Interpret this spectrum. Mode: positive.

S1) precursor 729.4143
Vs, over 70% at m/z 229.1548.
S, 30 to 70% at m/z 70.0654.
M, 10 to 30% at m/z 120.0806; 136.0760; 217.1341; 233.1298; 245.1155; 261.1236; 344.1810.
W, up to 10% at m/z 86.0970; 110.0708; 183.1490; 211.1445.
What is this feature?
Small ions: 136.0760 C8H10NO+, 120.0806 C8H10N+, 70.0654 C4H8N+. Commonly read as 120.0806 (phenylalanine immonium), 70.0654 (proline immonium), though other structures fit. RT = 7.5 min

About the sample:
Sample origin: Burkholderia
Acquired on: impact
Preparation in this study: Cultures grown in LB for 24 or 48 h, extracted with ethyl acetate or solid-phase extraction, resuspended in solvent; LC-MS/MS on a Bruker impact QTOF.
Sample metadata: extract: solid-phase extraction; time: 48 h; strain: Burkholderia ambifaria H14274; medium: LB
Title: Burkholderia trimethoprim LB
